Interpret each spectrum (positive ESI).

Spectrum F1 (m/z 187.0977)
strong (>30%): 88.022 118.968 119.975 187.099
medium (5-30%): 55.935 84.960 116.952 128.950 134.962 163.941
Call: Likely inorganic or metal-containing ion. tR 439 s.

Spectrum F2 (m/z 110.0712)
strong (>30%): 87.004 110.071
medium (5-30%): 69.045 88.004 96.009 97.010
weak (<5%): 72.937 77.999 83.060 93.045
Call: Tentative composition C5H8N3+. This scan alone may not settle the call. Some main peaks are unassigned, so the spectrum may be mixed. tR 573 s.

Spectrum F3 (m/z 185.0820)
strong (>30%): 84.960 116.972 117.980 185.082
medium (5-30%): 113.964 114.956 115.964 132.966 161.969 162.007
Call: Likely inorganic or metal-containing ion. tR 487 s.

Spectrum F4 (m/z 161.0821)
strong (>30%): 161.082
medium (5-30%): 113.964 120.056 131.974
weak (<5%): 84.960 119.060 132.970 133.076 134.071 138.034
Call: Composition C8H9N4+; not identified further. tR 449 s.

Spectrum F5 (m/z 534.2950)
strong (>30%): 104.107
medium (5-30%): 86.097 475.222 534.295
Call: Probably LPC 16:0, C24H50NO7P, as [M+K]+. tR 425 s.
Assigned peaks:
534.295 C24H50KNO7P+ precursor
475.222 C21H41KO7P+ (C3H9N lost)
104.107 C5H14NO+
86.097 C5H12N+

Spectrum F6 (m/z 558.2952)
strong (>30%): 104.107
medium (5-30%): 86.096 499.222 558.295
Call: Tentatively the lipid LPC 18:2 (C26H50NO7P, [M+K]+). tR 416 s.
Assigned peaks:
558.295 C26H50KNO7P+ precursor
499.222 C23H41KO7P+ (C3H9N lost)
104.107 C5H14NO+
86.096 C5H12N+

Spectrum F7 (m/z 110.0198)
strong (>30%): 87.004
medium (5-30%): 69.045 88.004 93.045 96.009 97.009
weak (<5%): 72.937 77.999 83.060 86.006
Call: Unknown. tR 584 s.

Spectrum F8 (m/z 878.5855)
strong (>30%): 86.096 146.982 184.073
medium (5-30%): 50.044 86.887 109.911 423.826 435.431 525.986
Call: Tentative composition C47H86NNaO10P+. Another ion of the same compound would help confirm this. tR 549 s.
Assigned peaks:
146.982 C2H5NaO4P+
86.096 C5H12N+

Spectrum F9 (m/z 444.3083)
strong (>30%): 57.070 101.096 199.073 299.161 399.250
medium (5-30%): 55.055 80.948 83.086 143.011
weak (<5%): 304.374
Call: Likely formula C20H43O7P ([M+NH4]+, ion C20H47NO7P+). Likely class: Organic phosphoric acids and derivatives. tR 449 s.
Assigned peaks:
399.250 C18H40O7P+ (C2H7N lost)
299.161 C12H28O6P+
199.073 C6H16O5P+
143.011 C2H8O5P+
101.096 C6H13O+
83.086 C6H11+
57.070 C4H9+
55.055 C4H7+

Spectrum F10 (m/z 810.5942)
strong (>30%): 86.096 146.982 184.073
weak (<5%): 57.070 109.101 185.077 298.931 412.688 626.588 627.522
Call: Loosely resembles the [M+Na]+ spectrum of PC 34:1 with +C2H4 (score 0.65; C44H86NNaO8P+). Low-mass fragments fit 86.096 C5H12N+. tR 602 s.

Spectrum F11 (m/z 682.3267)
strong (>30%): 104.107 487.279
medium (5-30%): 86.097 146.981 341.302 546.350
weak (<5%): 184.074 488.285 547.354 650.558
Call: Low-mass fragments fit 104.107 C5H14NO+, 86.097 C5H12N+. Often a marker: 104.107 (choline); isomers are possible. tR 461 s.

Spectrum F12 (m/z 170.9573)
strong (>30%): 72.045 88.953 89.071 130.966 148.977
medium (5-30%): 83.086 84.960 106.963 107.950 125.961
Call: No annotation. tR 849 s.

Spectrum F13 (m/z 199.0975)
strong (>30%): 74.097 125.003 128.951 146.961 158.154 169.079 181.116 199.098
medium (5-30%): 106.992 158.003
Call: Unassigned. tR 436 s.

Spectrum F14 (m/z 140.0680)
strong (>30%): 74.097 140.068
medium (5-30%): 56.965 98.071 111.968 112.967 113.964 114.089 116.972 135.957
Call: Low-mass fragments fit 98.071 C4H8N3+. tR 489 s.

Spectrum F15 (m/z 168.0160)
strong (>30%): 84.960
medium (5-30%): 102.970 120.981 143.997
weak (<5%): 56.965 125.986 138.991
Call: Likely inorganic or metal-containing ion. tR 845 s.

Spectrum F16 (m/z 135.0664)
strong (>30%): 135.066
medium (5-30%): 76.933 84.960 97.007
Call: Tentative composition C6H7N4+. tR 856 s.

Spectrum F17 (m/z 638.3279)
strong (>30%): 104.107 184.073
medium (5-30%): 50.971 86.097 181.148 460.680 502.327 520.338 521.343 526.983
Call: Composition C29H53NO12P+; not identified further. Likely class: Glycerophospholipids. This scan alone may not settle the call. tR 415 s.
Assigned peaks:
520.338 C26H51NO7P+
184.073 C5H15NO4P+

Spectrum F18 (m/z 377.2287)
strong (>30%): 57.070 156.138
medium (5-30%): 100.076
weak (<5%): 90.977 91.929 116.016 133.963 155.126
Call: Formula candidates: C17H33N2O7+, score 0.08. Low-mass fragments fit 156.138 C9H18NO+, 100.076 C5H10NO+, 57.070 C4H9+. tR 540 s.

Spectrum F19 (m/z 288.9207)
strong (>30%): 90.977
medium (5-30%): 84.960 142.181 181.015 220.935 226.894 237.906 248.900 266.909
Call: Likely inorganic or metal-containing ion. tR 853 s.

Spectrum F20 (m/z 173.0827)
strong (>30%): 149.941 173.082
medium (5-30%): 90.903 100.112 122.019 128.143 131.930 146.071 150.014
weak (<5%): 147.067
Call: Precursor loses HCN to 146.071. Low-mass fragments fit 147.067 C7H7N4+, 146.071 C8H8N3+. tR 495 s.

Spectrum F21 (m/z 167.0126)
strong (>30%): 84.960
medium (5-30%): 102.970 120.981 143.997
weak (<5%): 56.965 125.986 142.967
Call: Likely inorganic or metal-containing ion. tR 820 s.

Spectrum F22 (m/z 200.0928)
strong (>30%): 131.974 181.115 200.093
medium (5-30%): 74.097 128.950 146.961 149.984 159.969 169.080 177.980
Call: Low-mass fragments fit 74.097 C4H12N+. tR 488 s.

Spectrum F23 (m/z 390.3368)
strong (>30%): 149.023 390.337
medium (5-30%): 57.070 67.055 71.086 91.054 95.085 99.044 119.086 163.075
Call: Tentative composition C25H44NO2+. tR 453 s.

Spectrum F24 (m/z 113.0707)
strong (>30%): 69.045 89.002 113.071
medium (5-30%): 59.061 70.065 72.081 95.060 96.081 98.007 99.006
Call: Likely formula C5H8N2O ([M+H]+, ion C5H9N2O+). tR 589 s.

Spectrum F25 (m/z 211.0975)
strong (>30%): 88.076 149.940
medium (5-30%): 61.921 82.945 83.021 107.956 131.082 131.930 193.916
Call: Low-mass fragments fit 131.082 C5H11N2O2+, 88.076 C4H10NO+. tR 452 s.

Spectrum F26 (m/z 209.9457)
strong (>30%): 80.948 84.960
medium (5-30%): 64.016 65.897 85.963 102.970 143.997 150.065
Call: Likely inorganic or metal-containing ion. tR 476 s.

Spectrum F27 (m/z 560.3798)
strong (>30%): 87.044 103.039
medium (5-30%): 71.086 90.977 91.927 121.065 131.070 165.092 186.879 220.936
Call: Tentatively CCCCCCCCCc1ccc(OCCOCCOCCOCCOCCOCCOCC(=O)O)cc1 (C29H50O9, [M+NH4]+). This scan alone may not settle the call. tR 468 s.
Ranked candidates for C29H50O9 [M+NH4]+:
61% CCCCCCCCCc1ccc(OCCOCCOCCOCCOCCOCCOCC(=O)O)cc1
3% CCC(C)CCC(CC)c1ccc(OCCOCCOCCOCCOCCOCCOCC(=O)O)cc1
36% none of these
Assigned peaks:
165.092 C10H13O2+
131.070 C6H11O3+
121.065 C8H9O+
103.039 C4H7O3+
87.044 C4H7O2+
71.086 C5H11+

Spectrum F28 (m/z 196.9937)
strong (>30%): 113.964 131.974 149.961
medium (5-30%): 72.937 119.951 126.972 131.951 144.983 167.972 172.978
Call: Likely inorganic or metal-containing ion. tR 787 s.

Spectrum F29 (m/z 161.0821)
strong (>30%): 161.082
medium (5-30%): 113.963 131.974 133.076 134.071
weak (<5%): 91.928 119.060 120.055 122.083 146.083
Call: Composition C8H9N4+; not identified further. tR 511 s.

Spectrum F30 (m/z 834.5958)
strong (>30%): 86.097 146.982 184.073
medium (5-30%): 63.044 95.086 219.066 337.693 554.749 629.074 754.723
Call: Tentative composition C46H86NNaO8P+. Likely class: Glycerophospholipids. tR 511 s.
Assigned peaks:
219.066 C12H11O4+
146.982 C2H5NaO4P+
95.086 C7H11+
86.097 C5H12N+
63.044 C2H7O2+

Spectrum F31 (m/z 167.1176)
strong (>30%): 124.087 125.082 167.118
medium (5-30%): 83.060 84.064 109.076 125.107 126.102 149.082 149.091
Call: Tentative composition C9H15N2O+. The call may need more than this one scan. tR 767 s.

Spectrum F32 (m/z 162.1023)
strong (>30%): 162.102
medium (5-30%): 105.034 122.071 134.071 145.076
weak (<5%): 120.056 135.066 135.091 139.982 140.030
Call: Tentative composition C9H12N3+. This scan alone may not settle the call. tR 461 s.
Assigned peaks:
162.102 C9H12N3+ precursor
145.076 C9H9N2+ (NH3 lost)
135.091 C8H11N2+ (HCN lost)
134.071 C7H8N3+ (C2H4 lost)
122.071 C6H8N3+ (C3H4 lost)
120.056 C6H6N3+ (C3H6 lost)

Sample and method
Species: Homo sapiens
MS platform: Q Exactive
Preparation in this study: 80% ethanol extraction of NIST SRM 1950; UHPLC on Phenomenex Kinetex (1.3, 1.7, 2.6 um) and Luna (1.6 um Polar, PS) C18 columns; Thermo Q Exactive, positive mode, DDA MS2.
Sample: material: serum (NIST SRM 1950); dose: dilution factor 5; extract: 80% ethanol; method: Kinetex 2.6 um C18
Title: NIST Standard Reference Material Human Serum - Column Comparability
